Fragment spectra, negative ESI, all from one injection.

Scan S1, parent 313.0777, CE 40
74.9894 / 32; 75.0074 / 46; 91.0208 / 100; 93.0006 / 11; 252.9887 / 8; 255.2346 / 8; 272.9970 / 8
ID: Ranked ion formulas (unconfirmed): C11H21O6S2- (score 0.31, explains 75%). The spectrum may be mixed. Retention 10.3 min.

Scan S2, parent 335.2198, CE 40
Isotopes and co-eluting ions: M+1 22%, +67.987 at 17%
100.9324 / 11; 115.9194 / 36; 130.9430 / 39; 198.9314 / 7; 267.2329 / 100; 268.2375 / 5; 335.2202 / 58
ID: Ion formula probably C20H31O4-. Retention 10.3 min.

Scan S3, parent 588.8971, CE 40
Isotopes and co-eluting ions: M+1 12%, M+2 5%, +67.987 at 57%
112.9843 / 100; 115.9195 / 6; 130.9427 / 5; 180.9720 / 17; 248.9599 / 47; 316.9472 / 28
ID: Likely inorganic or metal-containing ion. Retention 10.3 min.

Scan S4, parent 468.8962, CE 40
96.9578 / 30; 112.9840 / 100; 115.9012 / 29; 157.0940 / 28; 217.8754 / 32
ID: Likely inorganic or metal-containing ion. The spectrum may be mixed. Retention 10.3 min.

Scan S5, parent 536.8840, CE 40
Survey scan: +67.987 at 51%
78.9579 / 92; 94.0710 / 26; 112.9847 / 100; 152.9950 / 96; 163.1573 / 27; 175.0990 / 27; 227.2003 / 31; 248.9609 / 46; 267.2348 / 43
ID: Likely inorganic or metal-containing ion. Retention 10.3 min.

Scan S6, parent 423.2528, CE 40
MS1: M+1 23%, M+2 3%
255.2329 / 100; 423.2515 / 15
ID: Tentatively CCCCCCCCCCCCCCCC(=O)OCC(O)COP(=O)(O)OC or a related isomer (C20H41O7P, [M-H]-). Class: Glycerophospholipids. Retention 10.3 min.
Structure candidates for C20H41O7P [M-H]-, most likely first: CCCCCCCCCCCCCCCC(=O)OCC(O)COP(=O)(O)OC 0.56; CCCCCCCCCCCCCCCC(=O)OC(CO)COP(=O)(O)OC (in silico) 0.04; (2-methoxy-3-phosphonooxypropyl) hexadecanoate, CCCCCCCCCCCCCCCC(=O)OCC(COP(=O)(O)O)OC 0.04; other 0.36

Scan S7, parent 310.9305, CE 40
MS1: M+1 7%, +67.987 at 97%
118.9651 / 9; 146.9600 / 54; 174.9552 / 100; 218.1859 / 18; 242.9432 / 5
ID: Likely inorganic or metal-containing ion. Retention 10.3 min.

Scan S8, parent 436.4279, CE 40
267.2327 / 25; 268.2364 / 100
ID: Ranked ion formulas (unconfirmed): C27H54N3O- (score 0.47, explains 59%). The spectrum may be mixed. Retention 10.2 min.

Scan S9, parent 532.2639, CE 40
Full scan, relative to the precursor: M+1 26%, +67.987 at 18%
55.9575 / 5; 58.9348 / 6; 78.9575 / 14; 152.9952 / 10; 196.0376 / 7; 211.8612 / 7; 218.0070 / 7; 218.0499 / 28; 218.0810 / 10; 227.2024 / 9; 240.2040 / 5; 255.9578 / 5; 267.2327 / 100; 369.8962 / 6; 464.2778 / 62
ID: Tentatively the lipid LPE 17:1 (C22H44NO7P, [M-H+HCOONa]-). Another ion of the same compound would help confirm this. Retention 10.2 min.

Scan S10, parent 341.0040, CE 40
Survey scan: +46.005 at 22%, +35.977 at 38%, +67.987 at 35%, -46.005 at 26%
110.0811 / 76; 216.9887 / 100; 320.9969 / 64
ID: Ion formula probably C13H4F7O3-. Retention 10.3 min.

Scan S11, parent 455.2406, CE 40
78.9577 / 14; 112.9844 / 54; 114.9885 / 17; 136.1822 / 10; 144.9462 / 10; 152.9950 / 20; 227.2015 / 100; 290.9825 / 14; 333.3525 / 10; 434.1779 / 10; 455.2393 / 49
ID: Ion formula C20H40O9P-; adduct and structure open. Class: Glycerophospholipids. This scan alone may not settle the call. The spectrum may be mixed. Retention 10.3 min.

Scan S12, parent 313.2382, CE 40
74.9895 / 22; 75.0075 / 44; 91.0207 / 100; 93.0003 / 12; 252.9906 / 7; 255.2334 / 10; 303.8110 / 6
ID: Ion formula C18H33O4-; adduct and structure open. This scan alone may not settle the call. Some main peaks are unassigned, so the spectrum may be mixed. The spectrum may be mixed. Retention 10.3 min.

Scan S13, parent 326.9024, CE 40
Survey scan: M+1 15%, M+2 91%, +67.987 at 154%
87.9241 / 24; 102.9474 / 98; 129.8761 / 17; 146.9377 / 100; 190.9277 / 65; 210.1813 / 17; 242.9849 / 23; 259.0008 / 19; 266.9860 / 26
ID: Likely inorganic or metal-containing ion. Retention 10.3 min.

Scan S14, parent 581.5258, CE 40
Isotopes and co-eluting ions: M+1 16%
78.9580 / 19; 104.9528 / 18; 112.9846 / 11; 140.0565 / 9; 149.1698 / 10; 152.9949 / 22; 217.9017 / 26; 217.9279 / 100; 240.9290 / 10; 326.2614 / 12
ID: Likely inorganic or metal-containing ion. This scan alone may not settle the call. Retention 10.2 min.

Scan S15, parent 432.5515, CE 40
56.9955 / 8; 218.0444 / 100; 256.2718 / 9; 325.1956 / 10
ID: Likely inorganic or metal-containing ion. This scan alone may not settle the call. Retention 10.3 min.

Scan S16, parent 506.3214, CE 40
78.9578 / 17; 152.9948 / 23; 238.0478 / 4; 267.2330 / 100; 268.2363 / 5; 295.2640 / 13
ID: Ion formula probably C25H49NO7P-. The spectrum may be mixed. Retention 10.2 min.

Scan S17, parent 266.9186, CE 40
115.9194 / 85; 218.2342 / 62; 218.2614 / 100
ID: Likely inorganic or metal-containing ion. This scan alone may not settle the call. The spectrum may be mixed. Retention 10.2 min.

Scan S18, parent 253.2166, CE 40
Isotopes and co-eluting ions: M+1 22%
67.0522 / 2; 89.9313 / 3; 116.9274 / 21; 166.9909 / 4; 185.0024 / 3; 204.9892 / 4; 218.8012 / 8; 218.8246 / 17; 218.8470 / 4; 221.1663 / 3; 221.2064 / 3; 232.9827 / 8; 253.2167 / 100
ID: Ion formula probably C16H29O2-. This scan alone may not settle the call. Retention 10.3 min.

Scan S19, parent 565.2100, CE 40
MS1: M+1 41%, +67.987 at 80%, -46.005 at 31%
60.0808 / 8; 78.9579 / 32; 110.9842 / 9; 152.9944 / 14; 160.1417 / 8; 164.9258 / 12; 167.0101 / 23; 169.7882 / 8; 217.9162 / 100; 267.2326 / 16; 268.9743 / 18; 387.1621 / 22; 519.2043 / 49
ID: Losses from the precursor: CH2O2 to 519.2043. Retention 10.4 min.

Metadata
Organism or sample type: Edwardsiella tarda
Mass spectrometer: Agilent 6470A
Preparation in this study: Cells grown in M9 with or without Arg for 5 h, quenched in cold methanol, extracted with methanol, dried, redissolved in 80% methanol; Vanquish UHPLC with C18 column, Orbitrap MS, Compound Discoverer.
Sample: treatment: exogenous L-arginine; medium: M9 minimal medium; time: 5 h; strain: ATCC 15947; material: Bacterial cells
Project: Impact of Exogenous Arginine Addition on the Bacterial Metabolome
